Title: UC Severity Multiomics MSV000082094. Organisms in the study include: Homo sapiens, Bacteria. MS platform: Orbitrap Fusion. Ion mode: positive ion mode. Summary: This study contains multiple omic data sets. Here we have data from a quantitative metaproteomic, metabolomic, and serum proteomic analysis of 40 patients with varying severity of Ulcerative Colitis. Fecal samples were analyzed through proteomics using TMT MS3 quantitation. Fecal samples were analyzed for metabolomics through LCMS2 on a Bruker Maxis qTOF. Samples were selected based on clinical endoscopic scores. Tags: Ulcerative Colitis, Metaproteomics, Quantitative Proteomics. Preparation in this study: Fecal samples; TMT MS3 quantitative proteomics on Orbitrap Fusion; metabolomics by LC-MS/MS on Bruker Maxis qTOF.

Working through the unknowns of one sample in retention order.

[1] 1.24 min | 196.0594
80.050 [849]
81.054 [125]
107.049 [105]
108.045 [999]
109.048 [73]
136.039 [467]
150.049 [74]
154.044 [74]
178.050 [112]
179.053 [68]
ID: Likely N-Acetyl Mesalazine, CC(=O)Nc1ccc(O)c(C(=O)O)c1 (C9H9NO4, [M+H]+). Estimated probability 0.83.
Assigned peaks: 178.050 C9H8NO3+ (loss of H2O) | 136.039 C7H6NO2+ (loss of C2H4O2) | 108.045 C6H6NO+ (loss of C3H4O3) | 107.049 C7H7O+ (loss of C2H3NO3) | 80.050 C5H6N+ (loss of C4H4O4)
Chance of each structure for C9H9NO4 [M+H]+: N-Acetyl Mesalazine, CC(=O)Nc1ccc(O)c(C(=O)O)c1 0.83 | other 0.17

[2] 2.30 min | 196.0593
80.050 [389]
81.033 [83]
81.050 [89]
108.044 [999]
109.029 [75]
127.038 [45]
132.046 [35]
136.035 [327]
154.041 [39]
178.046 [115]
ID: Likely N-Acetyl Mesalazine, CC(=O)Nc1ccc(O)c(C(=O)O)c1 (C9H9NO4, [M+H]+). Estimated probability 0.87.
Assigned peaks: 127.038 C6H7O3+ (loss of C3H3NO) | 109.029 C6H5O2+ (loss of C3H5NO2) | 108.044 C6H6NO+ (loss of C3H4O3) | 81.033 C5H5O+ (loss of C4H5NO3) | 80.050 C5H6N+ (loss of C4H4O4)
Chance of each structure for C9H9NO4 [M+H]+: N-Acetyl Mesalazine, CC(=O)Nc1ccc(O)c(C(=O)O)c1 0.87 | other 0.13

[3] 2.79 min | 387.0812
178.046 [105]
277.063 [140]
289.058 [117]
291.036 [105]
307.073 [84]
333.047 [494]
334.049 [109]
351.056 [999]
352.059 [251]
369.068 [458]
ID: Likely formula C18H14N2O8 ([M+H]+, ion C18H15N2O8+).

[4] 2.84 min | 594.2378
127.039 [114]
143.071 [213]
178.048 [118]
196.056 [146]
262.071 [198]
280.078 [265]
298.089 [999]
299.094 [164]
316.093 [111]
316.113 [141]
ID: Likely formula C25H39NO15 ([M+H]+, ion C25H40NO15+). A better scan would help confirm this. Estimated probability 0.74.
Assigned peaks: 316.113 C24H14N+ | 262.071 C13H12NO5+ | 178.048 C9H8NO3+ | 143.071 C7H11O3+ | 127.039 C6H7O3+

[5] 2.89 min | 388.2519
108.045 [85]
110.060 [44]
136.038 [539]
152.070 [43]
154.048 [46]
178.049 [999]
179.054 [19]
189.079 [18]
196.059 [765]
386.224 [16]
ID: Ion formula probably C16H38NO9+. A better scan would help confirm this.

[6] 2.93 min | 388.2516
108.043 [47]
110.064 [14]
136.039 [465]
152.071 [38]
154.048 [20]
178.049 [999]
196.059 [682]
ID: Ion formula probably C16H38NO9+. A better scan would help confirm this.

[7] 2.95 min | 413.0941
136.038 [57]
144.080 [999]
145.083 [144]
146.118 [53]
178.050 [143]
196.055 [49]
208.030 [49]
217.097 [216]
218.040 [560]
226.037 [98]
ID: Likely N-Acetyl Mesalazine, CC(=O)Nc1ccc(O)c(C(=O)O)c1 (C9H9NO4, [2M+Na]+). Likely class: Benzene and substituted derivatives. Another ion of the same compound would help confirm this. Estimated probability 0.80.
Assigned peaks: 178.050 C9H8NO3+ | 144.080 C10H10N+ | 136.038 C7H6NO2+

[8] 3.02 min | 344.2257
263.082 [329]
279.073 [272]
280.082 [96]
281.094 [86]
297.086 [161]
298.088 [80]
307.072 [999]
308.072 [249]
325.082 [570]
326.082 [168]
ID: Ion formula probably C14H34NO8+. A better scan would help confirm this. Much of the strong signal is not assigned to this ion.

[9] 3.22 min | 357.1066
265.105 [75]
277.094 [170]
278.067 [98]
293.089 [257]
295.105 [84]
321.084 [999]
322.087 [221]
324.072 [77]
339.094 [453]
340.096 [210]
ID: Likely formula C18H16N2O6 ([M+H]+, ion C18H17N2O6+). Estimated probability 0.81.
Assigned peaks: 339.094 C18H15N2O5+ (loss of H2O) | 321.084 C18H13N2O4+ (loss of 2 H2O) | 295.105 C17H15N2O3+ (loss of CH2O3) | 293.089 C17H13N2O3+ (loss of CH2O2 + H2O)

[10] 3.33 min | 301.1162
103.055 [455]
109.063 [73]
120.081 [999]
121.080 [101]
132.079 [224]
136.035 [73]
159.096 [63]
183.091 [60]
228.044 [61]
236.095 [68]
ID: Likely formula C16H16N2O4 ([M+H]+, ion C16H17N2O4+). Estimated probability 0.80.
Assigned peaks: 183.091 C12H11N2+ (loss of C4H6O4) | 132.079 C9H10N+ (loss of C7H7NO4) | 120.081 C8H10N+ (loss of C8H7NO4) | 109.063 C7H9O+ (loss of C9H8N2O3) | 103.055 C8H7+ (loss of C8H10N2O4)

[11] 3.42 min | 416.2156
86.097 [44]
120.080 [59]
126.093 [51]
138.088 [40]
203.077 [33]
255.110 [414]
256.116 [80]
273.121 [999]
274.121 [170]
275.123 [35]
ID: Ion formula probably C22H30N3O5+. Estimated probability 0.62.
Assigned peaks: 274.121 C19H16NO+ (loss of C3H14N2O4) | 273.121 C15H17N2O3+ (loss of C7H13NO2) | 255.110 C15H15N2O2+ (loss of C7H15NO3) | 120.080 C8H10N+ | 86.097 C5H12N+

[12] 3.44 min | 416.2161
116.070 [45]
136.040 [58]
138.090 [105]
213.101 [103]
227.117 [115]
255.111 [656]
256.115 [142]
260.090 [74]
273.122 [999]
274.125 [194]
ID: Ranked ion formulas (unconfirmed): C22H30N3O5+ 0.35.

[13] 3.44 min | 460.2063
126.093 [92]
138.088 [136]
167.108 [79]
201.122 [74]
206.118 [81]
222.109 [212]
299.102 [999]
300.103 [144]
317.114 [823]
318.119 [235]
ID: Ion formula probably C23H30N3O7+. Estimated probability 0.73.
Assigned peaks: 299.102 C16H15N2O4+ (loss of C7H15NO3) | 206.118 C12H16NO2+ | 201.122 C9H17N2O3+ | 138.088 C3H12N3O3+

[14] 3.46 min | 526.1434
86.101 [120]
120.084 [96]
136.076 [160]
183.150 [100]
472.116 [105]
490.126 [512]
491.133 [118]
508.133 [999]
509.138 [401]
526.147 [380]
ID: Precursor loses H2O to 508.133, 2 H2O to 490.126, 3 H2O to 472.116. Ranked ion formulas (unconfirmed): C25H24N3O10+ 0.40.

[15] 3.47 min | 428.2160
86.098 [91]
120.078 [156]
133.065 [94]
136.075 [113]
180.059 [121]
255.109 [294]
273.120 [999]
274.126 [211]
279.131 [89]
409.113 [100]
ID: Ion formula probably C23H30N3O5+. Estimated probability 0.54.
Assigned peaks: 279.131 C14H19N2O4+ (loss of C9H11NO) | 273.120 C15H17N2O3+ (loss of C8H13NO2) | 136.075 C8H10NO+ | 133.065 C9H9O+

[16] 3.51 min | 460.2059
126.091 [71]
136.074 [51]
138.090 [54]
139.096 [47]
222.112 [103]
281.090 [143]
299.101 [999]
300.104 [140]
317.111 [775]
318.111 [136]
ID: Ion formula probably C23H30N3O7+. Estimated probability 0.73.
Assigned peaks: 318.111 C20H16NO3+ (loss of C3H14N2O4) | 317.111 C16H17N2O5+ (loss of C7H13NO2) | 299.101 C16H15N2O4+ (loss of C7H15NO3) | 281.090 C16H13N2O3+ (loss of C7H17NO4) | 222.112 C12H16NO3+ | 138.090 C8H12NO+ | 126.091 C7H12NO+

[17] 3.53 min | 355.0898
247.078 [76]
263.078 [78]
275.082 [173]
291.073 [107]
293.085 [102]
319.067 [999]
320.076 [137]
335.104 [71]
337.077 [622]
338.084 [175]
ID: Precursor loses CH2O2 + H2O to 291.073. Ranked ion formulas (unconfirmed): C16H14F3N2O4+ 0.16.

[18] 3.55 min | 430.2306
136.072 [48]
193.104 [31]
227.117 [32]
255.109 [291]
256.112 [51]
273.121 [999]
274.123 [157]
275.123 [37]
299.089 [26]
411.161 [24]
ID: Ion formula probably C23H32N3O5+. Estimated probability 0.84.
Assigned peaks: 273.121 C15H17N2O3+ (loss of C8H15NO2) | 136.072 C3H10N3O3+

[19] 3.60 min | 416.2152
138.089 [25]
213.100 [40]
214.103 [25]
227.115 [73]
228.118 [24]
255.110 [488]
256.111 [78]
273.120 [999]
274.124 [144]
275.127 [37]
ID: Ion formula probably C22H30N3O5+. Estimated probability 0.62.
Assigned peaks: 273.120 C15H17N2O3+ (loss of C7H13NO2) | 255.110 C15H15N2O2+ (loss of C7H15NO3) | 227.115 C14H15N2O+ (loss of C8H15NO4) | 213.100 C13H13N2O+

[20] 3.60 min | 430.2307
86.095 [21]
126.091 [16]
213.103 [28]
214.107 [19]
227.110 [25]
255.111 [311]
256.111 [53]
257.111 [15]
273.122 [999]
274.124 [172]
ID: Likely formula C23H31N3O5 ([M+H]+, ion C23H32N3O5+). Estimated probability 0.73.
Assigned peaks: 273.122 C15H17N2O3+ (loss of C8H15NO2) | 255.111 C15H15N2O2+ (loss of C8H17NO3)

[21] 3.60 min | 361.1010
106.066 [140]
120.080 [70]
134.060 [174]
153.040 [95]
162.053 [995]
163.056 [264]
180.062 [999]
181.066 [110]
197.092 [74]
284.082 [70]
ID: Likely formula C17H16N2O7 ([M+H]+, ion C17H17N2O7+).

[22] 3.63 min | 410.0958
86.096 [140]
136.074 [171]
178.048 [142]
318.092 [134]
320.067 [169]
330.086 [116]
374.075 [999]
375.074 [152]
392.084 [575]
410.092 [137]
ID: Likely formula C20H15N3O7 ([M+H]+, ion C20H16N3O7+). A better scan would help confirm this. Estimated probability 0.91.
Assigned peaks: 392.084 C20H14N3O6+ (loss of H2O) | 374.075 C20H12N3O5+ (loss of 2 H2O) | 330.086 C19H12N3O3+ (loss of CH4O4) | 320.067 C17H10N3O4+ (loss of C3H6O3) | 178.048 C9H8NO3+ | 136.074 C8H10NO+

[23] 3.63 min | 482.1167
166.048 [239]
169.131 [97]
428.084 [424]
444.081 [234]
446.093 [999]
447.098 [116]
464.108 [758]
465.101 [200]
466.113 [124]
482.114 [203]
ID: Precursor loses H2O to 464.108, 3 H2O to 428.084.

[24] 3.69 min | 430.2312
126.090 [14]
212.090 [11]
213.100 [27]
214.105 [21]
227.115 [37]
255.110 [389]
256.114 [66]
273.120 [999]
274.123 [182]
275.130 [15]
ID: Likely formula C23H31N3O5 ([M+H]+, ion C23H32N3O5+). Estimated probability 0.73.
Assigned peaks: 273.120 C15H17N2O3+ (loss of C8H15NO2)

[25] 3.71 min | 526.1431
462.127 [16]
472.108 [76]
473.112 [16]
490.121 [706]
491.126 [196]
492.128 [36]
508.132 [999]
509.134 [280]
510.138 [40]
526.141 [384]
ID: Precursor loses H2O to 508.132, 2 H2O to 490.121.

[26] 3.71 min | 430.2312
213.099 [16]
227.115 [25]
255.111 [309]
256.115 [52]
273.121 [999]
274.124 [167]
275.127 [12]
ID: Likely formula C23H31N3O5 ([M+H]+, ion C23H32N3O5+). Estimated probability 0.73.
Assigned peaks: 273.121 C15H17N2O3+ (loss of C8H15NO2) | 255.111 C15H15N2O2+ (loss of C8H17NO3)

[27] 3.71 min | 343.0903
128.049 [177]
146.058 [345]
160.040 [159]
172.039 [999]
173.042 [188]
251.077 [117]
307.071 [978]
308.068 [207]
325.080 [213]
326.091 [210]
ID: Likely formula C17H14N2O6 ([M+H]+, ion C17H15N2O6+). Estimated probability 0.88.
Assigned peaks: 325.080 C17H13N2O5+ (loss of H2O) | 307.071 C17H11N2O4+ (loss of 2 H2O) | 172.039 C10H6NO2+ (loss of C7H9NO4) | 160.040 C9H6NO2+ (loss of C8H9NO4) | 128.049 C9H6N+

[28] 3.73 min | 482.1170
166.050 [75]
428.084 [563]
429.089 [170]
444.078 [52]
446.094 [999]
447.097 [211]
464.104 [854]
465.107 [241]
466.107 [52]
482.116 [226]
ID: Precursor loses 3 H2O to 428.084. Ranked ion formulas (unconfirmed): C21H19F3N3O7+ 0.12.

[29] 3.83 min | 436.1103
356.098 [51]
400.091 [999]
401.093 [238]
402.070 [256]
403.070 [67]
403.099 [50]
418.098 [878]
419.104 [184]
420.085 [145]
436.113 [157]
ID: Precursor loses H2O to 418.098, 2 H2O to 400.091. Ranked ion formulas (unconfirmed): C23H16F2N3O4+ 0.25; C20H17F3N3O5+ 0.10.

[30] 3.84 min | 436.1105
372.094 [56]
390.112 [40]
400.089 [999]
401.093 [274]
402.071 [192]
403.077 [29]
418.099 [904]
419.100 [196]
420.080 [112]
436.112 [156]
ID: Precursor loses H2O to 418.099, 2 H2O to 400.089.
